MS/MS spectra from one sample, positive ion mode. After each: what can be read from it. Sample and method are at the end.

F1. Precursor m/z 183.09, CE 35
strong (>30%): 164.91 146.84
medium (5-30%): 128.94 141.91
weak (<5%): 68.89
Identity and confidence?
Best ion formula, uncertain: C6H15O6+. The call may need more than this one scan. tR 3167 s.

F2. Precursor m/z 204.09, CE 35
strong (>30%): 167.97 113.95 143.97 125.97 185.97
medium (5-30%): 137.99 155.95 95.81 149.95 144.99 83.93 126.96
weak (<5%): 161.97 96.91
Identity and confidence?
Best ion formula, uncertain: C8H14NO5+. The call may need more than this one scan. tR 3159 s.

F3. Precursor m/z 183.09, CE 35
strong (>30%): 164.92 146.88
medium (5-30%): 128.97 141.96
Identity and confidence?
Best ion formula, uncertain: C6H15O6+. The call may need more than this one scan. tR 3265 s.

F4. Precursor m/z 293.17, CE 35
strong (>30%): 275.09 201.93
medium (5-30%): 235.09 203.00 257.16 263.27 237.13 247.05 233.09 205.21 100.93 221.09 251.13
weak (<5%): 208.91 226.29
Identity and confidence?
Best ion formula, uncertain: C17H25O4+. The call may need more than this one scan. tR 3163 s.

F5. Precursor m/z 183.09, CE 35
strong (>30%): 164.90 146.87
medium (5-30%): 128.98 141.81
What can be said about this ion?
Best ion formula, uncertain: C6H15O6+. The call may need more than this one scan. tR 3195 s.

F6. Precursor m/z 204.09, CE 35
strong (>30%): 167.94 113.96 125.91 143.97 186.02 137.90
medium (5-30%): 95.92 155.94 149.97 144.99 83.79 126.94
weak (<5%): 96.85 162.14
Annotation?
Best ion formula, uncertain: C8H14NO5+. The call may need more than this one scan. tR 3212 s.

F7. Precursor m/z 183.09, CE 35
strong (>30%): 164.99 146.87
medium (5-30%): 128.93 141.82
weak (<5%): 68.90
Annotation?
Best ion formula, uncertain: C6H15O6+. The call may need more than this one scan. tR 3108 s.

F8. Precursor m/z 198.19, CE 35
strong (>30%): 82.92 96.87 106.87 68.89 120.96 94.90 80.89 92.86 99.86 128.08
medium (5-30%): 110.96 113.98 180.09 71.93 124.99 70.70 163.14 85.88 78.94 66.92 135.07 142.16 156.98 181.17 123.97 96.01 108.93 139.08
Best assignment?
Best ion formula, uncertain: C12H24NO+. The call may need more than this one scan. tR 3237 s.

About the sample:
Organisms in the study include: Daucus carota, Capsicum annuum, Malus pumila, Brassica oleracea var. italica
Acquired on: LTQ-FT (Thermo Fisher Scientific)
Sample: isolate: KDRI2022_SE62_KP001; tissue: fruit; organism: Malus pumila
Dataset: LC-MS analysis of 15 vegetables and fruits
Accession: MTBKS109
